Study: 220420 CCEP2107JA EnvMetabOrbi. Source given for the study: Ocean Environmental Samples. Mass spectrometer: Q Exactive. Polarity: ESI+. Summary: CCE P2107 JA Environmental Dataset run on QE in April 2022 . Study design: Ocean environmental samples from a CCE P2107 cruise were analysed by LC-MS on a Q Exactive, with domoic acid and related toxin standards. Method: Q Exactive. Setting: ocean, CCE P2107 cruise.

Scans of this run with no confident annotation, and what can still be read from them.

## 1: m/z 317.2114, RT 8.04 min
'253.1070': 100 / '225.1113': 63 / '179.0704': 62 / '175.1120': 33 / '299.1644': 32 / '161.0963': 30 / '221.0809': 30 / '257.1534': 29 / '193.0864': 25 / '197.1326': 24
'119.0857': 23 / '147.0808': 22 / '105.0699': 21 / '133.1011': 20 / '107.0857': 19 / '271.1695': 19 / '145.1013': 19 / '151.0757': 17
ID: Likely formula C20H28O3 ([M+H]+, ion C20H29O3+).
Fragment ions: 271.1695 = C18H23O2+; 257.1534 = C17H21O2+; 197.1326 = C15H17+; 193.0864 = C11H13O3+; 179.0704 = C10H11O3+; 175.1120 = C12H15O+; 161.0963 = C11H13O+; 151.0757 = C9H11O2+; 147.0808 = C10H11O+; 145.1013 = C11H13+; 133.1011 = C10H13+; 119.0857 = C9H11+; 107.0857 = C8H11+; 105.0699 = C8H9+

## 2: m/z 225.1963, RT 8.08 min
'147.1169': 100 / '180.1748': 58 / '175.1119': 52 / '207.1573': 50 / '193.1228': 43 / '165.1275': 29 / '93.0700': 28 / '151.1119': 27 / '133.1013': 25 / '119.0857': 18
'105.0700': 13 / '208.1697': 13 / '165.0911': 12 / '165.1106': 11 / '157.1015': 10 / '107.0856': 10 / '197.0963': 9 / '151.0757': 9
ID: The ion is C13H25N2O+. This scan alone may not settle the call.
Fragment ions: 208.1697 = C13H22NO+; 180.1748 = C12H22N+; 165.1275 = C11H17O+; 151.1119 = C10H15O+; 147.1169 = C11H15+; 133.1013 = C10H13+; 119.0857 = C9H11+; 107.0856 = C8H11+; 105.0700 = C8H9+; 93.0700 = C7H9+

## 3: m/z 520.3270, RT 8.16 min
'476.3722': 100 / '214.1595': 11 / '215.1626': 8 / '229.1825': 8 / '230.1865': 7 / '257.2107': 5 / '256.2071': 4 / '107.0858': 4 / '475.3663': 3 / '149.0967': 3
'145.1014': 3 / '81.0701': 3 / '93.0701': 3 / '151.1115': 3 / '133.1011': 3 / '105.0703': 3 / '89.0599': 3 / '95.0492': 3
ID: Ion formula probably C29H46NO7+. This spectrum alone may not be enough to confirm it. Much of the strong signal is not assigned to this ion.

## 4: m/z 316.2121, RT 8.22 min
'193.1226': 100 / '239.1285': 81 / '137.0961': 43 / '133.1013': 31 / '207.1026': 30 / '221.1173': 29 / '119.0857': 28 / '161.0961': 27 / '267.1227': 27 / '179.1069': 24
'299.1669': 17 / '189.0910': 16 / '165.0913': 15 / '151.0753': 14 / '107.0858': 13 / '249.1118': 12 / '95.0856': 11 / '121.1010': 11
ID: By mass alone: 137.0961 C9H13O+, 121.1010 C9H13+, 107.0858 C8H11+, 95.0856 C7H11+. Candidate ion formulas, none certain: C16H30NO5+ (59% of fragment height).

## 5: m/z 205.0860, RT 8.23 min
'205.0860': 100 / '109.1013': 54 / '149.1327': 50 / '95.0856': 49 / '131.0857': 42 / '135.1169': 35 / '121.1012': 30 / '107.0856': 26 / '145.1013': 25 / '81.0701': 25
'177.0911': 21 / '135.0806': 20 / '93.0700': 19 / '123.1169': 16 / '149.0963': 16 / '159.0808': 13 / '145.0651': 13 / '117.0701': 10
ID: The ion is C12H13O3+.
Fragment ions: 205.0860 = C12H13O3+ precursor; 177.0911 = C11H13O2+; 159.0808 = C11H11O+; 149.0963 = C10H13O+; 145.0651 = C10H9O+; 135.0806 = C9H11O+; 131.0857 = C10H11+; 121.1012 = C9H13+; 117.0701 = C9H9+; 107.0856 = C8H11+; 93.0700 = C7H9+; 81.0701 = C6H9+

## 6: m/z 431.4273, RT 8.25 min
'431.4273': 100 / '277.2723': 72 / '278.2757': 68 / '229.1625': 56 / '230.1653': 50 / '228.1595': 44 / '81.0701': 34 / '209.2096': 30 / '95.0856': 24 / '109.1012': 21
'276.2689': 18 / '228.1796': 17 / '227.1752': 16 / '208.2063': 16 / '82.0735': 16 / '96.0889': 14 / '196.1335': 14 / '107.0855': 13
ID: By mass alone: 109.1012 C8H13+, 107.0855 C8H11+, 95.0856 C7H11+, 81.0701 C6H9+.

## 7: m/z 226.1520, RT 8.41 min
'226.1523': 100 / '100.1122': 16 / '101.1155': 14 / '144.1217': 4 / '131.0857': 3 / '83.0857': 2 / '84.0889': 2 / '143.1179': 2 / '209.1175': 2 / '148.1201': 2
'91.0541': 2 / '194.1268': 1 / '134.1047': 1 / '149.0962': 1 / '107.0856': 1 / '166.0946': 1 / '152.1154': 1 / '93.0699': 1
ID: The ion is C13H21O3+. What was isolated is the M+1 isotope of that ion.

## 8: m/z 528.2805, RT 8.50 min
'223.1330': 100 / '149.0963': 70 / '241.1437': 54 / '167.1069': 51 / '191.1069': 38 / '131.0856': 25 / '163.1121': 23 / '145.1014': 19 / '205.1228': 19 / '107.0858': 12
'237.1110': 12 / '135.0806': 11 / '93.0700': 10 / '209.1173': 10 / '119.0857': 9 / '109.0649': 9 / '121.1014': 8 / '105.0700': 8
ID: Ion formula probably C26H42NO10+.
Fragment ions: 241.1437 = C13H21O4+; 223.1330 = C13H19O3+; 209.1173 = C12H17O3+; 205.1228 = C13H17O2+; 191.1069 = C12H15O2+; 167.1069 = C10H15O2+; 163.1121 = C11H15O+; 149.0963 = C10H13O+; 145.1014 = C11H13+; 135.0806 = C9H11O+; 131.0856 = C10H11+; 121.1014 = C9H13+; 119.0857 = C9H11+; 109.0649 = C7H9O+; 107.0858 = C8H11+; 105.0700 = C8H9+; 93.0700 = C7H9+

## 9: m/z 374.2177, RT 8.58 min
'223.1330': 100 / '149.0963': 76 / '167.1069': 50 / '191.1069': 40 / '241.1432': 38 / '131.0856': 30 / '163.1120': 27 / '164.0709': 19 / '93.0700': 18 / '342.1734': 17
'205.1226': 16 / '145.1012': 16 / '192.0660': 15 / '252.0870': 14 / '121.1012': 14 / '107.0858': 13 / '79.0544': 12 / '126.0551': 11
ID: Ion formula probably C18H32NO7+.
Fragment ions: 241.1432 = C13H21O4+; 223.1330 = C13H19O3+; 205.1226 = C13H17O2+; 192.0660 = C10H10NO3+; 191.1069 = C12H15O2+; 167.1069 = C10H15O2+; 164.0709 = C9H10NO2+; 163.1120 = C11H15O+; 149.0963 = C10H13O+; 145.1012 = C11H13+; 131.0856 = C10H11+; 126.0551 = C6H8NO2+; 121.1012 = C9H13+; 107.0858 = C8H11+; 93.0700 = C7H9+; 79.0544 = C6H7+

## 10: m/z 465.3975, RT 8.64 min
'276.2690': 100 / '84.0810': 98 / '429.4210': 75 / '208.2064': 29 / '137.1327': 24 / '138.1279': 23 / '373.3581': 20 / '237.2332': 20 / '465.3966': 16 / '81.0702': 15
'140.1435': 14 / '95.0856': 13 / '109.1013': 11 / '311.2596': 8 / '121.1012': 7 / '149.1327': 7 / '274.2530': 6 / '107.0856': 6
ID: Losses from the precursor: HCl to 429.4210. By mass alone: 149.1327 C11H17+, 140.1435 C9H18N+, 138.1279 C9H16N+, 137.1327 C10H17+, 121.1012 C9H13+, 109.1013 C8H13+, 107.0856 C8H11+, 95.0856 C7H11+, 84.0810 C5H10N+, 81.0702 C6H9+. Commonly read as 84.0810 (lysine or pipecolate immonium), though other structures fit.

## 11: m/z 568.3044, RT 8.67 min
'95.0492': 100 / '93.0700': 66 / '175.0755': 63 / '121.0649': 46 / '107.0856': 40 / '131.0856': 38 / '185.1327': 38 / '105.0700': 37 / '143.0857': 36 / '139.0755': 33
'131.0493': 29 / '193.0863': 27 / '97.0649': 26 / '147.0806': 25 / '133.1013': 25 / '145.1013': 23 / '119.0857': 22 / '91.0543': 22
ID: By mass alone: 145.1013 C11H13+, 143.0857 C11H11+, 139.0755 C8H11O2+, 133.1013 C10H13+, 131.0856 C10H11+, 121.0649 C8H9O+, 119.0857 C9H11+, 107.0856 C8H11+, 105.0700 C8H9+, 97.0649 C6H9O+, 95.0492 C6H7O+, 93.0700 C7H9+, 91.0543 C7H7+. Commonly read as 91.0543 (benzyl or tropylium), though other structures fit. Candidate ion formulas, none certain: C36H42NO5+ (100% of fragment height).

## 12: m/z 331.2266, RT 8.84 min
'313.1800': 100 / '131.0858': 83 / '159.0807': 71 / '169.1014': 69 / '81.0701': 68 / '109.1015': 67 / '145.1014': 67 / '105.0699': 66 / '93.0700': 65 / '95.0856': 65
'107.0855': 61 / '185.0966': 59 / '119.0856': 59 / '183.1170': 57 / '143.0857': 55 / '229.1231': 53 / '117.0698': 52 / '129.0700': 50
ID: The ion is C21H31O3+.
Fragment ions: 229.1231 = C15H17O2+; 185.0966 = C13H13O+; 183.1170 = C14H15+; 169.1014 = C13H13+; 159.0807 = C11H11O+; 145.1014 = C11H13+; 143.0857 = C11H11+; 131.0858 = C10H11+; 129.0700 = C10H9+; 119.0856 = C9H11+; 117.0698 = C9H9+; 109.1015 = C8H13+; 107.0855 = C8H11+; 105.0699 = C8H9+; 95.0856 = C7H11+; 93.0700 = C7H9+; 81.0701 = C6H9+

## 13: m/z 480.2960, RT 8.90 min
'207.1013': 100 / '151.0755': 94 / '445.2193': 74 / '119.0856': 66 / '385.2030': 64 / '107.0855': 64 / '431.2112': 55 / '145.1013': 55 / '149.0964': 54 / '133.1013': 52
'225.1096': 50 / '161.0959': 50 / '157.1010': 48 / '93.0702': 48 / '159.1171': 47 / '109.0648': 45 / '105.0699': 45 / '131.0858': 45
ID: Likely formula C26H38O7 ([M+NH4]+, ion C26H42NO7+).
Fragment ions: 207.1013 = C12H15O3+; 161.0959 = C11H13O+; 159.1171 = C12H15+; 157.1010 = C12H13+; 151.0755 = C9H11O2+; 149.0964 = C10H13O+; 145.1013 = C11H13+; 133.1013 = C10H13+; 131.0858 = C10H11+; 119.0856 = C9H11+; 109.0648 = C7H9O+; 107.0855 = C8H11+; 105.0699 = C8H9+; 93.0702 = C7H9+

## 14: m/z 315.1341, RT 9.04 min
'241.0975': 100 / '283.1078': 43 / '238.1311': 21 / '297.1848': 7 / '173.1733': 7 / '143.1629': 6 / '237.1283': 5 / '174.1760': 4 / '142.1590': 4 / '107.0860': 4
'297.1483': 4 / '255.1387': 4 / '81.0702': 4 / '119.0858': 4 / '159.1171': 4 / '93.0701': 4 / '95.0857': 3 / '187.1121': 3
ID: Likely formula C17H18N2O4 ([M+H]+, ion C17H19N2O4+).
Fragment ions: 283.1078 = C16H15N2O3+; 241.0975 = C14H13N2O2+

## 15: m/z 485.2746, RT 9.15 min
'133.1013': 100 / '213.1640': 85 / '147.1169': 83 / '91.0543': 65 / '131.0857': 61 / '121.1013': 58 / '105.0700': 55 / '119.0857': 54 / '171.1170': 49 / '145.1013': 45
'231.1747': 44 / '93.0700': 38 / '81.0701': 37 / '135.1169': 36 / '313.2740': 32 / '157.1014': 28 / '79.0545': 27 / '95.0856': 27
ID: Tentatively the lipid MGMG 16:4 (C25H40O9, [M+H]+).
Fragment ions: 313.2740 = C19H37O3+; 231.1747 = C16H23O+; 213.1640 = C16H21+; 171.1170 = C13H15+; 157.1014 = C12H13+; 147.1169 = C11H15+; 145.1013 = C11H13+; 135.1169 = C10H15+; 133.1013 = C10H13+; 131.0857 = C10H11+; 121.1013 = C9H13+; 119.0857 = C9H11+; 105.0700 = C8H9+; 95.0856 = C7H11+; 93.0700 = C7H9+; 91.0543 = C7H7+; 81.0701 = C6H9+; 79.0545 = C6H7+
